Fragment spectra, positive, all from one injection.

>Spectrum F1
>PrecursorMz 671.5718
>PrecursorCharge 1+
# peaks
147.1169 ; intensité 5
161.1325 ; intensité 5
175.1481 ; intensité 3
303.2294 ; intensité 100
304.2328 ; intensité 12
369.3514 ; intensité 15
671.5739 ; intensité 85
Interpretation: Tentatively the lipid CE 18:2 (C45H76O2, [M+Na]+). RT = 28.6 min.
Peak formulas, by exact mass: 671.5739 precursor | 369.3514 C27H45+ | 303.2294 C18H32NaO2+ | 161.1325 C12H17+ | 147.1169 C11H15+

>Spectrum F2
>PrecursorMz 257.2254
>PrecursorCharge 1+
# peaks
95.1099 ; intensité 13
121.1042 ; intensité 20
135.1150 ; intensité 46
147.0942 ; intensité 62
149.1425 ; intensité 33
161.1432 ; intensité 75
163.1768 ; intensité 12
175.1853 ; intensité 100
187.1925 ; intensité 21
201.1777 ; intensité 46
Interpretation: Ion formula C19H29+; adduct and structure open. A better scan would help confirm this. Some main peaks are unassigned, so the spectrum may be mixed. RT = 28.6 min

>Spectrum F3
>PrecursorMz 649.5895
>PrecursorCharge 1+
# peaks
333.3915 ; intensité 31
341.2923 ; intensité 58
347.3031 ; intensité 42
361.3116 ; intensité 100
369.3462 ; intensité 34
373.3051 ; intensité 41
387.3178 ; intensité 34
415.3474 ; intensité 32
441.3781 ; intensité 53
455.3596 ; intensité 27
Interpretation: Tentative composition C45H77O2+. A better scan would help confirm this. Some main peaks are unassigned, so the spectrum may be mixed. RT = 28.6 min

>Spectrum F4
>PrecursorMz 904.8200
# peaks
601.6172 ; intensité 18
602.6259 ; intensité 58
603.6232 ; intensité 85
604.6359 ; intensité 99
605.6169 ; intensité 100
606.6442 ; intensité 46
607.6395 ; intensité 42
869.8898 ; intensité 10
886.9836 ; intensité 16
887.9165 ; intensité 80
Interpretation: Tentative composition C57H108NO6+. The selected precursor is its M+2 isotope peak. RT = 28.3 min

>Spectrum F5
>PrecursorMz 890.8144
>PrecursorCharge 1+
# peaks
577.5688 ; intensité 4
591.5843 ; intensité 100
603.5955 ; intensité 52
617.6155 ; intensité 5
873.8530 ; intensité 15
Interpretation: Tentative composition C56H108NO6+. A better scan would help confirm this. RT = 28.4 min

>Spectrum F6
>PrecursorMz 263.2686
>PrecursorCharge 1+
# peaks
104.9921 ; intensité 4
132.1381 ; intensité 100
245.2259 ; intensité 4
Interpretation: Tentative composition C14H35N2O2+. RT = 29.0 min.
Peak formulas, by exact mass: 132.1381 C7H18NO+ (loss of C7H17NO)

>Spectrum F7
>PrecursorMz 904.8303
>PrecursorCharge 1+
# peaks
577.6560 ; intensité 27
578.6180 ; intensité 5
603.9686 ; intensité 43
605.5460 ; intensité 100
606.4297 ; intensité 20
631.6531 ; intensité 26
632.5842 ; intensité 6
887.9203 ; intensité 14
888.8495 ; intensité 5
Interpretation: Tentative composition C57H110NO6+. RT = 28.7 min

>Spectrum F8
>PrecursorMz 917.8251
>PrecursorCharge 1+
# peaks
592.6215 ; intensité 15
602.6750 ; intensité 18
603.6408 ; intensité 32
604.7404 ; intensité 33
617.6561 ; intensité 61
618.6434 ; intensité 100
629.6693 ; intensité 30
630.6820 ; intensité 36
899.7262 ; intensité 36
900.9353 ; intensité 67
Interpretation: Tentative composition C57H109N2O6+. Another ion of the same compound would help confirm this. RT = 28.3 min

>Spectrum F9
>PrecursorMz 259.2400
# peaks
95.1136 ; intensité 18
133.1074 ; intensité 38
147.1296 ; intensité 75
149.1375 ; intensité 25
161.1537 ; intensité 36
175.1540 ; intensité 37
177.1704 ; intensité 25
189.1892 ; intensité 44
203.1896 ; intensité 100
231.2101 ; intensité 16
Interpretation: Ion formula C19H31+; adduct and structure open. A better scan would help confirm this. Some main peaks are unassigned, so the spectrum may be mixed. RT = 28.6 min

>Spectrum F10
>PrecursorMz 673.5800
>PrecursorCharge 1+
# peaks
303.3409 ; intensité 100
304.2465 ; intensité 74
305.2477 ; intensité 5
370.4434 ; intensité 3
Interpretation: Tentative composition C45H76NaO2+. The selected precursor is its M+2 isotope peak. RT = 28.7 min

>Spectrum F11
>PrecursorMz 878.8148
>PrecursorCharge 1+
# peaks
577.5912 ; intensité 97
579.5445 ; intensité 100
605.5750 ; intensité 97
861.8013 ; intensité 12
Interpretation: Tentative composition C55H108NO6+. RT = 28.9 min.
Peak formulas, by exact mass: 577.5912 C39H77O2+

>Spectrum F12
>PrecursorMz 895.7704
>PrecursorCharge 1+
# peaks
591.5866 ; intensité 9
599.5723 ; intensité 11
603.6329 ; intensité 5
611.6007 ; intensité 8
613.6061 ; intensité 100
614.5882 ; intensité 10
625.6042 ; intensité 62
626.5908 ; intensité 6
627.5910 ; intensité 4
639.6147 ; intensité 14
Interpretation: Ion formula C56H104NaO6+; adduct and structure open. A better scan would help confirm this. RT = 28.5 min

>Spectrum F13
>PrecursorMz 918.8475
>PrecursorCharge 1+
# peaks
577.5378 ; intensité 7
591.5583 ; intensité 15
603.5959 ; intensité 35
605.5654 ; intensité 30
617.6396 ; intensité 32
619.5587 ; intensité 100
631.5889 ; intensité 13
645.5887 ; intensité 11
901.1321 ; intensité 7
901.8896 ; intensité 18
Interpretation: Tentative composition C58H112NO6+. RT = 29.1 min

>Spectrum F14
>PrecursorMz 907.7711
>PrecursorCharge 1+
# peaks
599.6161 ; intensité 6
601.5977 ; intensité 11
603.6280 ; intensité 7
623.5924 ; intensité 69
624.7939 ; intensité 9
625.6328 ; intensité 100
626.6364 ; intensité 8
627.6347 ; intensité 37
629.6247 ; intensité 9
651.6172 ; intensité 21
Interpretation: Tentative composition C57H104NaO6+. RT = 28.5 min

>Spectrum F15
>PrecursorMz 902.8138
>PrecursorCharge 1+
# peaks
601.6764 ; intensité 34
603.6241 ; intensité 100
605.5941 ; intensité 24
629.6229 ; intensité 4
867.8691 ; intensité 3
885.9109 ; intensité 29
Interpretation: Ion formula C57H108NO6+; adduct and structure open. A better scan would help confirm this. RT = 28.3 min

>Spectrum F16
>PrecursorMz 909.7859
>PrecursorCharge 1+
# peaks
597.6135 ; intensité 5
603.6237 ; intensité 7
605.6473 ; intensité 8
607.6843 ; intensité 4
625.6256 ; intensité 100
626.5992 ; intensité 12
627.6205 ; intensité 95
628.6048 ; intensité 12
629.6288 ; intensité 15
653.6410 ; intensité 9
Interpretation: Ion formula C57H106NaO6+; adduct and structure open. A better scan would help confirm this. RT = 28.9 min

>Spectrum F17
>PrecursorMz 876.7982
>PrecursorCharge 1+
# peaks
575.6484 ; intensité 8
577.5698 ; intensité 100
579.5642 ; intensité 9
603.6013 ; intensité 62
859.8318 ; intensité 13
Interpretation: Ion formula C55H106NO6+; adduct and structure open. A better scan would help confirm this. Some main peaks are unassigned, so the spectrum may be mixed. RT = 28.3 min

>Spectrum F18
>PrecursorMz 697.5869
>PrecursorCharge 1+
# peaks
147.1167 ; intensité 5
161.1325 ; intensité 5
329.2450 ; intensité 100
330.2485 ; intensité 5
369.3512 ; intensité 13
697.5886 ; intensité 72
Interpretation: Ion C47H78NaO2+, likely [M+Na]+ of C47H78O2; structure open. Likely class: Steroids and steroid derivatives. RT = 28.7 min.
Peak formulas, by exact mass: 697.5886 precursor | 369.3512 C27H45+ | 329.2450 C20H34NaO2+ | 161.1325 C12H17+ | 147.1167 C11H15+

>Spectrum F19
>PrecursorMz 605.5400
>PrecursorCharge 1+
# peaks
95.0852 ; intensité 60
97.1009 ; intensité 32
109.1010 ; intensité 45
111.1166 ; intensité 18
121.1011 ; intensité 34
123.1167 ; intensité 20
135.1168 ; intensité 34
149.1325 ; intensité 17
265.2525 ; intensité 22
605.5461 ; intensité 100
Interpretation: By mass alone: 149.1325 C11H17+, 135.1168 C10H15+, 123.1167 C9H15+, 121.1011 C9H13+, 111.1166 C8H15+, 109.1010 C8H13+, 97.1009 C7H13+, 95.0852 C7H11+. Ranked ion formulas (unconfirmed): C41H69N2O+ (81% of fragment height). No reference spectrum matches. RT = 28.3 min

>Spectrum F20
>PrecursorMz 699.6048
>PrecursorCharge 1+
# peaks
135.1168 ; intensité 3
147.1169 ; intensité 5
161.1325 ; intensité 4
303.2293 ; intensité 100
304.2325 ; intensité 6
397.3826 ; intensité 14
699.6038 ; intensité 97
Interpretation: [M+Na]+ of C47H80O2; probably SE 29:1/18:2, CCCCCC=CCC=CCCCCCCCC(=O)OC1CCC2(C)C(=CCC3C2CCC2(C)C(C(C)CCC(CC)C(C)C)CCC32)C1 or a near isomer. Likely class: Steroids and steroid derivatives. RT = 29.1 min.
Peak formulas, by exact mass: 699.6038 precursor | 397.3826 C29H49+ | 303.2293 C18H32NaO2+ | 161.1325 C12H17+ | 147.1169 C11H15+
Structure candidates for C47H80O2 [M+Na]+, most likely first: SE 29:1/18:2, CCCCCC=CCC=CCCCCCCCC(=O)OC1CCC2(C)C(=CCC3C2CCC2(C)C(C(C)CCC(CC)C(C)C)CCC32)C1 (0.79) | none of these (0.21)

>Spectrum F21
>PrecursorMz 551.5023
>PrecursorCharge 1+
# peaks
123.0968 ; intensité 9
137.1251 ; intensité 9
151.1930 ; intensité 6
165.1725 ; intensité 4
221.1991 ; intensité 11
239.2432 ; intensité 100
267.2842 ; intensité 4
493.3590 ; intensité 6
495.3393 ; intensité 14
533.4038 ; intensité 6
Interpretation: Ion formula C35H67O4+; adduct and structure open. A better scan would help confirm this. RT = 28.9 min

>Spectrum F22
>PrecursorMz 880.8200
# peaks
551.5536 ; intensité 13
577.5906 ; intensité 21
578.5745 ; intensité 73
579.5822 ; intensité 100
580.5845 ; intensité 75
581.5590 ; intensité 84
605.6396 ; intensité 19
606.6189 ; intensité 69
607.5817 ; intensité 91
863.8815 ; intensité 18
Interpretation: Tentative composition C55H108NO6+. The selected precursor is its M+2 isotope peak. RT = 28.9 min

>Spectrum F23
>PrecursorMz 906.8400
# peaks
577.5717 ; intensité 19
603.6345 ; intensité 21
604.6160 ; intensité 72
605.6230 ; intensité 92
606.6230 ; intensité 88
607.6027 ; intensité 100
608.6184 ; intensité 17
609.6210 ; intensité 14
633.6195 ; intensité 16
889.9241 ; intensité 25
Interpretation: Tentative composition C57H110NO6+. RT = 28.9 min

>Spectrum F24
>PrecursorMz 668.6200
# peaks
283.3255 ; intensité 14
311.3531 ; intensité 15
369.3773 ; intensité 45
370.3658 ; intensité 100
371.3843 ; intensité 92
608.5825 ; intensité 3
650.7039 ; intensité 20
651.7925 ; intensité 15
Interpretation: Ion formula C41H82NO5+; adduct and structure open. A better scan would help confirm this. Some main peaks are unassigned, so the spectrum may be mixed. RT = 28.7 min

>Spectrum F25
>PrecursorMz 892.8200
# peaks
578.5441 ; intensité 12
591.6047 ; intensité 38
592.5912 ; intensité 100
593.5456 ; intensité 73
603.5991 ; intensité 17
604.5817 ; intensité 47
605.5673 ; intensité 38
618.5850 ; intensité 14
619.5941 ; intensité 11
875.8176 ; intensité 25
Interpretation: Tentative composition C56H108NO6+. The selected precursor is its M+2 isotope peak. RT = 28.5 min

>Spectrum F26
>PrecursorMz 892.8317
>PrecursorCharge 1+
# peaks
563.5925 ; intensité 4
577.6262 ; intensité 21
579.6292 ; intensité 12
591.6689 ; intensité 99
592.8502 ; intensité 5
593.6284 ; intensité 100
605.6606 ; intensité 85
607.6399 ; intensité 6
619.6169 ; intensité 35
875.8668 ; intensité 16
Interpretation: Tentative composition C56H110NO6+. RT = 29.2 min.
Peak formulas, by exact mass: 607.6399 C41H83O2+ | 605.6606 C42H85O+ | 577.6262 C40H81O+

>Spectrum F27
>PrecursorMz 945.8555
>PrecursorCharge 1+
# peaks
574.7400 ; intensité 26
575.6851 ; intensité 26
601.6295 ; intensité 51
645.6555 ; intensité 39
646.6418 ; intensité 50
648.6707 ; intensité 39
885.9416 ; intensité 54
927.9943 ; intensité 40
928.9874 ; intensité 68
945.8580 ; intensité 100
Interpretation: Tentative composition C59H113N2O6+. Another ion of the same compound would help confirm this. RT = 28.8 min

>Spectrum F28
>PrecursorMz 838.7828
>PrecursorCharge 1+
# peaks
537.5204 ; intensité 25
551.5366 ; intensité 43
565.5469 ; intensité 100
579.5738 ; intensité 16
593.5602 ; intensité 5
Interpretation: Ion formula C52H104NO6+; adduct and structure open. RT = 28.4 min

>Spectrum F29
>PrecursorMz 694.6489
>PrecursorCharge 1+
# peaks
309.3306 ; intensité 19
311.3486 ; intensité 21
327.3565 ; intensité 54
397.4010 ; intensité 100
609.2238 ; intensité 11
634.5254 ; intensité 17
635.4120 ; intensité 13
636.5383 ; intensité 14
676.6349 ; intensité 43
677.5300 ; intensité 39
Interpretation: Tentative composition C47H84NO2+. A better scan would help confirm this. RT = 29.2 min

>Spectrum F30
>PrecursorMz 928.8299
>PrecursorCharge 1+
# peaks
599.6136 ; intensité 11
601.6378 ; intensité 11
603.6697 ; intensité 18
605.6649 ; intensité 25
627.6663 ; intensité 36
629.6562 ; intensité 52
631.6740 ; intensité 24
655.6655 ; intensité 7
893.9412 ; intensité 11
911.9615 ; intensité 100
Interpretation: Ion formula C59H110NO6+; adduct and structure open. A better scan would help confirm this. RT = 28.4 min

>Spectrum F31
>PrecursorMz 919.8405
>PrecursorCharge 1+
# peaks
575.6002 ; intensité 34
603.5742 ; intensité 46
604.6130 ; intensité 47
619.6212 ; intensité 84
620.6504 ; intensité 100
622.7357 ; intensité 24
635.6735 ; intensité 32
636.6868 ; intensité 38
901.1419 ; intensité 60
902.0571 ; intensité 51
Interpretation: Tentative composition C57H111N2O6+. Another ion of the same compound would help confirm this. RT = 28.8 min

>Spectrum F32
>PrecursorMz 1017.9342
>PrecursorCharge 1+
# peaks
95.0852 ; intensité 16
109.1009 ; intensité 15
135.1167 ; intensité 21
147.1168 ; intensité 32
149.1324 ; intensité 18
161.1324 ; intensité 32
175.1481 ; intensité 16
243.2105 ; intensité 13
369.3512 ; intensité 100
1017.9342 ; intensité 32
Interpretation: By mass alone: 161.1324 C12H17+, 149.1324 C11H17+, 147.1168 C11H15+, 135.1167 C10H15+, 109.1009 C8H13+, 95.0852 C7H11+. Formula: undetermined. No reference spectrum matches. RT = 28.6 min

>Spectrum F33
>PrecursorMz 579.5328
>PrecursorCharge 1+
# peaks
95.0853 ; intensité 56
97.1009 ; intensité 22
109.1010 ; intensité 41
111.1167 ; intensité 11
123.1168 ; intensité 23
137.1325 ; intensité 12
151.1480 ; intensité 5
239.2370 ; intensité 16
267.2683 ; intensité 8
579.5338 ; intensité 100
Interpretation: Tentative composition C37H71O4+. RT = 28.8 min.
Peak formulas, by exact mass: 579.5338 precursor | 267.2683 C18H35O+ | 239.2370 C16H31O+ | 151.1480 C11H19+ | 137.1325 C10H17+ | 123.1168 C9H15+ | 111.1167 C8H15+ | 109.1010 C8H13+ | 97.1009 C7H13+ | 95.0853 C7H11+

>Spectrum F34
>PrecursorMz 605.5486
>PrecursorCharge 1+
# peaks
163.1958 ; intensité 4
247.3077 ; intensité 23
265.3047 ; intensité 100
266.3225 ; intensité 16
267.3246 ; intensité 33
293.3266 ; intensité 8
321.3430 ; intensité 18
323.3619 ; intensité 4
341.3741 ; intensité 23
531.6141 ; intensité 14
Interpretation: Tentative composition C39H73O4+. A better scan would help confirm this. RT = 28.7 min

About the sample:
MS platform: LTQ Velos ETD
Method: LC-MS/MS lipidomics, positive mode
Run type: pooled QC
Data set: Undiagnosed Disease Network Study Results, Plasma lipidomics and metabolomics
